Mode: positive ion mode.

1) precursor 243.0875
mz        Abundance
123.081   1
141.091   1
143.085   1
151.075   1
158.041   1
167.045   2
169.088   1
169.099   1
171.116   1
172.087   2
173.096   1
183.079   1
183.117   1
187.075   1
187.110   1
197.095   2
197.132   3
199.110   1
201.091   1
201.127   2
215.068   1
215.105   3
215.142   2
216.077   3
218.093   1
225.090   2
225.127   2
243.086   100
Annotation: Ion formula C12H11N4O2+; adduct and structure open. This scan alone may not settle the call. Retention time: 4.6 min.

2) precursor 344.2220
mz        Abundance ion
153.090   1
171.149   1
177.151   2
191.106   4         C12H15O2+
202.159   2         C14H20N+
206.048   1
219.100   1         C13H15O3+
223.133   1
263.127   1
268.107   1
281.137   1
282.221   1
298.111   1
298.144   1
300.231   25        C20H30NO+ (loss of CO2)
309.132   1
316.157   1
326.106   1
326.140   1
344.221   100       C21H30NO3+ (precursor)
Annotation: Best ion formula, uncertain: C21H30NO3+. Confidence 0.69. Retention time: 4.5 min.
Chance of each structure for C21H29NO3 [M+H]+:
- CCc1cc(CCC2(C3CCCC3)CC(O)=CC(=O)O2)cc(CC)n1 (0.10)
- other (0.90)

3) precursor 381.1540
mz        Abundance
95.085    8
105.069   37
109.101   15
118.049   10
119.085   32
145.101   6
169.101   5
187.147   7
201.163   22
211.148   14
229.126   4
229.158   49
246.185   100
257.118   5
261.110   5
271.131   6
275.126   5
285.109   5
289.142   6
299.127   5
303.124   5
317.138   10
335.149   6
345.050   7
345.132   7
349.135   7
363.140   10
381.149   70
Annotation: Fragments with one fitting formula: 145.101 C11H13+, 119.085 C9H11+, 118.049 C4H8NO3+, 109.101 C8H13+, 105.069 C8H9+, 95.085 C7H11+. Retention time: 4.7 min.

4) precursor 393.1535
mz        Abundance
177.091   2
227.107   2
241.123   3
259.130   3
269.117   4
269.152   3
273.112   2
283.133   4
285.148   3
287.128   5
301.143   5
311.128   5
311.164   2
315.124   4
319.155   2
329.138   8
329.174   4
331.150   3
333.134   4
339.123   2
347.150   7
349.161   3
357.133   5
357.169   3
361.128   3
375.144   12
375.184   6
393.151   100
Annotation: Ion C20H25O8+, likely [M+H]+ of C20H24O8; structure open. Retention time: 4.8 min.

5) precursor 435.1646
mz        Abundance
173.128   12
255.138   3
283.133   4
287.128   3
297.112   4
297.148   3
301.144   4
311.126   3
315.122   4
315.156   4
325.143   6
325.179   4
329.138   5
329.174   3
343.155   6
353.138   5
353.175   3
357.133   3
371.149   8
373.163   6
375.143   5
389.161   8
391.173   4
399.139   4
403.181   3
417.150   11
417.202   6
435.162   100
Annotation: Best ion formula, uncertain: C22H27O9+. Retention time: 4.8 min.

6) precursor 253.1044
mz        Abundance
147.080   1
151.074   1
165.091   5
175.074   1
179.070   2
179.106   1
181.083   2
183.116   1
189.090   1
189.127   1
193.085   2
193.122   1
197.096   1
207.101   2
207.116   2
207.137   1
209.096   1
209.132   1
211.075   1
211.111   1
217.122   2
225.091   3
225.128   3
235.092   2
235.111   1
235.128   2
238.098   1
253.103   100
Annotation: Best ion formula, uncertain: C11H18NaO5+. The call may need more than this one scan. Retention time: 4.6 min.

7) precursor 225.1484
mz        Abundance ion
85.028    37        C4H5O2+
99.044    30        C5H7O2+
107.085   26        C8H11+
109.065   16        C7H9O+
121.101   18        C9H13+
123.080   21        C8H11O+
123.116   32        C9H15+
125.096   31        C8H13O+
139.111   31        C9H15O+ (loss of C4H6O2)
149.096   29        C10H13O+ (loss of C3H8O2)
165.090   19        C10H13O2+ (loss of C3H8O)
165.127   18        C11H17O+ (loss of C2H4O2)
167.106   52        C10H15O2+ (loss of C3H6O)
169.101   19
177.070   17
179.106   34        C11H15O2+ (loss of C2H6O)
183.117   18
183.137   56        C11H19O2+ (loss of C2H2O)
193.086   17
197.095   62
197.133   24
205.064   67
207.101   69
207.118   25
207.136   54        C13H19O2+ (loss of H2O)
210.104   25
219.080   86
225.148   100       C13H21O3+ (precursor)
Annotation: Ion formula C13H21O3+; adduct and structure open. Confidence 0.94. Retention time: 4.6 min.
Chance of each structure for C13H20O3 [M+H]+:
- CC(=O)C=CC1C(C)(C)CCC(=O)C1(C)O (0.15)
- Annuionone A, CC(=O)CCC1C2(C)COC1(C)CC(=O)C2 (0.11)
- CC(=O)CC(=O)C1=C(C)CC(O)CC1(C)C (0.06)
- other (0.68)

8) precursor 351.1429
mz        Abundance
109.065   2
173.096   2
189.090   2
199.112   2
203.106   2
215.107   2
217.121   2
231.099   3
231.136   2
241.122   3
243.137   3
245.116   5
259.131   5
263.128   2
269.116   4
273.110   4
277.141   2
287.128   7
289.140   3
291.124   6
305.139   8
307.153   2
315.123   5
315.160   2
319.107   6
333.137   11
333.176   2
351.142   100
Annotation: Ion formula C18H23O7+; adduct and structure open. This scan alone may not settle the call. Retention time: 4.5 min.

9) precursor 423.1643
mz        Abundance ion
151.075   4         C9H11O2+
243.101   4         C15H15O3+
253.122   4
255.100   4         C16H15O3+
257.117   5         C16H17O3+
271.134   5
281.117   5         C18H17O3+
289.106   4         C16H17O5+
295.132   5         C19H19O3+
297.147   4         C19H21O3+
299.126   6         C18H19O4+
303.122   4         C17H19O5+
313.143   7
331.118   5
331.154   8
341.136   8         C20H21O5+ (loss of CH6O4)
345.134   6
349.130   5
359.148   12        C20H23O6+ (loss of CH2O2 + H2O)
361.159   6
363.145   6
377.160   11
379.135   4
379.173   4         C20H27O7+ (loss of CO2)
387.142   8         C21H23O7+ (loss of 2 H2O)
405.112   5
405.153   13        C21H25O8+ (loss of H2O)
423.162   100       C21H27O9+ (precursor)
Annotation: Ion C21H27O9+, likely [M+H]+ of C21H26O9; structure open. Confidence 0.78. Retention time: 4.5 min.

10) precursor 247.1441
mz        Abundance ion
74.999    7
81.069    7         C6H9+
109.064   18        C7H9O+
111.044   10        C6H7O2+
127.075   15        C7H11O2+
137.059   94        C8H9O2+
147.020   44
147.116   9         C11H15+
149.059   7         C9H9O2+ (loss of C5H10N2)
155.070   34
159.080   6         C11H11O+ (loss of C3H8N2O)
173.081   32
173.096   6         C12H13O+ (loss of C2H6N2O)
187.075   8         C12H11O2+ (loss of C2H8N2)
187.111   12        C13H15O+ (loss of CH4N2O)
188.106   8         C12H14NO+ (loss of C2H5NO)
201.090   10        C13H13O2+ (loss of CH6N2)
201.126   12
202.122   79        C13H16NO+ (loss of CH3NO)
205.083   11
205.122   6         C13H17O2+ (loss of CH2N2)
212.106   8         C14H14NO+ (loss of H2O + NH3)
219.100   11
227.049   5
229.086   7
229.120   48
230.117   39        C14H16NO2+ (loss of NH3)
247.144   100       C14H19N2O2+ (precursor)
Annotation: Best ion formula, uncertain: C14H19N2O2+. Confidence 0.84. Retention time: 4.4 min.

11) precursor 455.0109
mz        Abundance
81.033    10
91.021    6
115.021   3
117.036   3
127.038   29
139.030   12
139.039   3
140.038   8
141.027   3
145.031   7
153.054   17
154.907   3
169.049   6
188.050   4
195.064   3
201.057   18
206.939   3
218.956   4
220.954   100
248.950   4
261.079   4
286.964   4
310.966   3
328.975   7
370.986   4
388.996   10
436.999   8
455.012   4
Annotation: Fragments with one fitting formula: 169.049 C8H9O4+, 153.054 C8H9O3+, 127.038 C6H7O3+, 81.033 C5H5O+. Retention time: 4.6 min.

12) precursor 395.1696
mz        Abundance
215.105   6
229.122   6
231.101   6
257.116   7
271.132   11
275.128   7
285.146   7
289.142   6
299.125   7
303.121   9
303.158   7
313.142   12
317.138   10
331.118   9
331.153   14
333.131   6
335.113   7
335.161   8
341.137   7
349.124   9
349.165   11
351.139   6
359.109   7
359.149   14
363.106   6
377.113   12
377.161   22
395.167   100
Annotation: Ion C20H27O8+, likely [M+H]+ of C20H26O8; structure open. Retention time: 4.5 min.

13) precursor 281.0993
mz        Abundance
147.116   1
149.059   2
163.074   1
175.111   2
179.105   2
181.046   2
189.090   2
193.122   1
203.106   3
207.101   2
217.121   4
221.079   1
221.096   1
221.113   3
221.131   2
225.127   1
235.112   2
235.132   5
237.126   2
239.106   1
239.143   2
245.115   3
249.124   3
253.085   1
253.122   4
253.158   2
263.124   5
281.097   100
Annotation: Ion formula C12H18NaO6+; adduct and structure open. This ion alone may not settle the call. Retention time: 4.6 min.

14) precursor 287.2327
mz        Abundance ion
184.169   100       C11H22NO+
199.111   4
213.091   3
213.127   4
227.105   5
227.142   3
231.100   2
241.084   2
241.121   9
241.157   4
243.136   2
245.113   2
259.129   5
269.115   5
269.152   5
Annotation: Best ion formula, uncertain: C15H31N2O3+. This scan alone may not settle the call. Confidence 0.80. Retention time: 4.8 min.

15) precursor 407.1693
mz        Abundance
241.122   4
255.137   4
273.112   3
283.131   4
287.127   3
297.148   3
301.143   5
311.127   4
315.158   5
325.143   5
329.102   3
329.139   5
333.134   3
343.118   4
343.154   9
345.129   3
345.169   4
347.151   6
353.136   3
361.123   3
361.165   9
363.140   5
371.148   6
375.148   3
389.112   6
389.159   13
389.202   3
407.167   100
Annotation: Ion C21H27O8+, likely [M+H]+ of C21H26O8; structure open. Retention time: 4.7 min.

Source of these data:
Source given for the study: environmental samples
Instrument: LTQ Orbitrap Elite
Sample metadata: material: seawater or river water, PPL solid-phase extract
Dataset: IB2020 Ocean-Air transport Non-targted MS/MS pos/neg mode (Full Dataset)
